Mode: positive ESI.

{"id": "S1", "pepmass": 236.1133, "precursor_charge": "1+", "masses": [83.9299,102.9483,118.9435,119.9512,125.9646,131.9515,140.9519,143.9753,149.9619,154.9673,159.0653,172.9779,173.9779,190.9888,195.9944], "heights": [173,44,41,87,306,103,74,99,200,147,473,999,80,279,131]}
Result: Ion formula C9H18NO6+; adduct and structure open. Some main peaks are unassigned, so the spectrum may be mixed. Eluted at 4.6 min.

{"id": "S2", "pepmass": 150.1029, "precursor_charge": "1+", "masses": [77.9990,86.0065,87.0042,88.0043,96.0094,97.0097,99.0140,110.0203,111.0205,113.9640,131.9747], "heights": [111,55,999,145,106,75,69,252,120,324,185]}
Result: Tentative composition C8H12N3+. This spectrum alone may not be enough to confirm it. Some main peaks are unassigned, so the spectrum may be mixed. Eluted at 4.6 min.

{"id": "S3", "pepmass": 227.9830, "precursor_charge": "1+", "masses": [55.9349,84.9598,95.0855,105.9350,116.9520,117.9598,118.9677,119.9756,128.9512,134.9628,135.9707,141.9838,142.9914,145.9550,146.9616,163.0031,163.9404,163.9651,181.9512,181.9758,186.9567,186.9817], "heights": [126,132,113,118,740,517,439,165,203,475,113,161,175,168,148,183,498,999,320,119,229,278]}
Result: Reads as inorganic or metal-containing ion. Confidence 0.80. Eluted at 4.6 min.

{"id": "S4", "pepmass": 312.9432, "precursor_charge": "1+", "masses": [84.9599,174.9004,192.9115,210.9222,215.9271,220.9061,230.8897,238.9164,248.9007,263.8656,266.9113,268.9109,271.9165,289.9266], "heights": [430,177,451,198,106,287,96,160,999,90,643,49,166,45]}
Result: Reads as inorganic or metal-containing ion. Confidence 0.80. Eluted at 4.7 min.

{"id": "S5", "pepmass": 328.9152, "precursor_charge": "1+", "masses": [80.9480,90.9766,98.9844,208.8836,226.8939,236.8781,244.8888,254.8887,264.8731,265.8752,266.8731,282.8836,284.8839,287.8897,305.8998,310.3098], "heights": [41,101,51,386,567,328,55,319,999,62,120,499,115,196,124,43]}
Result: Reads as inorganic or metal-containing ion. Confidence 0.80. Eluted at 4.7 min.

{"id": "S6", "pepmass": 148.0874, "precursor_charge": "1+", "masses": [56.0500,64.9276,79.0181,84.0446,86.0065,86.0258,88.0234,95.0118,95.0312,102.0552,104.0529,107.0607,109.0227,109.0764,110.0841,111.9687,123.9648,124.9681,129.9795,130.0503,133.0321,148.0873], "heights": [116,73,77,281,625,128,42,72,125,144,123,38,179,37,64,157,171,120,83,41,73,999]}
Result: Tentative composition C8H10N3+. This spectrum alone may not be enough to confirm it. Some main peaks are unassigned, so the spectrum may be mixed. Eluted at 4.7 min.

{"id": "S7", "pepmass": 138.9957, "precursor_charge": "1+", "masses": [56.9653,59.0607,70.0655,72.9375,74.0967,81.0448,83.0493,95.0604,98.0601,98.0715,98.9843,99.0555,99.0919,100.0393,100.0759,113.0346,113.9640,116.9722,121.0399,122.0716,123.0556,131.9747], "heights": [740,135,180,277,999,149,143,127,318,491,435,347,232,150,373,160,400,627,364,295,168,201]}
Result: Unassigned. Eluted at 4.8 min.

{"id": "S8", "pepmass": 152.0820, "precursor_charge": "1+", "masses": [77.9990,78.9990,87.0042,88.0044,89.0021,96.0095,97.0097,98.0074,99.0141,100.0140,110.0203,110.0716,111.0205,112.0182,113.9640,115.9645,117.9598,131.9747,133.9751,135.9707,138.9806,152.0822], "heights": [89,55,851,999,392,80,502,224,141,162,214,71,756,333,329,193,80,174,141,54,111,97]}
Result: Tentative composition C7H10N3O+. This spectrum alone may not be enough to confirm it. Some main peaks are unassigned, so the spectrum may be mixed. Eluted at 4.9 min.

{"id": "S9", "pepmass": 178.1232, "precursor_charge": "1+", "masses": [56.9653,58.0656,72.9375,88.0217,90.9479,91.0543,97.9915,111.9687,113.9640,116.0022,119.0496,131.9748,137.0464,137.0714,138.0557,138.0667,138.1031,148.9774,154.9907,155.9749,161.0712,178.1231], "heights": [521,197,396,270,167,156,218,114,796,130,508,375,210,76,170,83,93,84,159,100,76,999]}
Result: Precursor loses C3H9N to 119.0496. Tentative composition C11H16NO+. This spectrum alone may not be enough to confirm it. Some main peaks are unassigned, so the spectrum may be mixed. Eluted at 5.0 min.

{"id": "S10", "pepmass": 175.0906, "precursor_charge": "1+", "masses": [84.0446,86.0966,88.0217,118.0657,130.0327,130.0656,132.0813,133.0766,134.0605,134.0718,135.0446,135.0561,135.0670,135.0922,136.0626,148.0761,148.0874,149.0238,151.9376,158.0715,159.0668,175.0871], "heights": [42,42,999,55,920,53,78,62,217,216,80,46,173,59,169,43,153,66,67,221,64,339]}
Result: Precursor loses C2H7N to 130.0327. Eluted at 5.1 min.

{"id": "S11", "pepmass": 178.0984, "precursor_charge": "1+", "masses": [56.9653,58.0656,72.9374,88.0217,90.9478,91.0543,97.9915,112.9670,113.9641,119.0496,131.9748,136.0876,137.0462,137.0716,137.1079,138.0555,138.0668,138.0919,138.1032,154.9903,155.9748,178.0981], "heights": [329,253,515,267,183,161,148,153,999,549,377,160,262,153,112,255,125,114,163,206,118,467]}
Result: Precursor loses C2H2O to 136.0876. Tentative composition C9H12N3O+. Eluted at 5.1 min.

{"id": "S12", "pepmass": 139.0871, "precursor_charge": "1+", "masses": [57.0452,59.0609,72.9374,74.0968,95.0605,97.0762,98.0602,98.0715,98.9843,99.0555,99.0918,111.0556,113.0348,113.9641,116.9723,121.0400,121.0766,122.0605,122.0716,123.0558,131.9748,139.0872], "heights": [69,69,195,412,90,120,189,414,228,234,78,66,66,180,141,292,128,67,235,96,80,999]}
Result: Precursor loses NH3 to 122.0605, H2O to 121.0766, C2H4 to 111.0556, C2H2O to 97.0762. Tentative composition C7H11N2O+. Eluted at 5.2 min.

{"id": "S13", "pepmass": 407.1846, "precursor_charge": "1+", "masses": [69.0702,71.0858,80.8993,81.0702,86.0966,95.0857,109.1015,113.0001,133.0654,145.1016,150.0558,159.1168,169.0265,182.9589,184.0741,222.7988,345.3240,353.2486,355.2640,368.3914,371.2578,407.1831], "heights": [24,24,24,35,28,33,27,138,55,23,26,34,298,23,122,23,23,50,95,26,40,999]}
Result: By mass alone: 159.1168 C12H15+, 95.0857 C7H11+, 81.0702 C6H9+. Eluted at 5.2 min.

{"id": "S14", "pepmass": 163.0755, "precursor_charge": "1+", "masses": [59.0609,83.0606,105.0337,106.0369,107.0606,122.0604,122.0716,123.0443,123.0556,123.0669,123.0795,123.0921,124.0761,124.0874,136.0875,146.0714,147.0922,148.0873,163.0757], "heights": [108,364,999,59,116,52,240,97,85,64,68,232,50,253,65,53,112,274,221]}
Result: Ion formula C10H11O2+; adduct and structure open. Eluted at 5.3 min.

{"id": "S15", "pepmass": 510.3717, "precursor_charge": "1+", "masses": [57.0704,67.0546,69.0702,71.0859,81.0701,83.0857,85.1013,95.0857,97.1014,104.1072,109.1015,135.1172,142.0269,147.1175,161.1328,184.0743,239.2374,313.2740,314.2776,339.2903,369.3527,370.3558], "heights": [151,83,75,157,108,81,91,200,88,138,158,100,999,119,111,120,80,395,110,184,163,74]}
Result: Precursor loses C2H8NO4P to 369.3527. Tentative composition C29H53NO4P+. Confidence 0.80. Eluted at 5.3 min.

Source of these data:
MS platform: Q-Exactive
Run type: blank
Study: ApoEKO IHC mousegut
Accession: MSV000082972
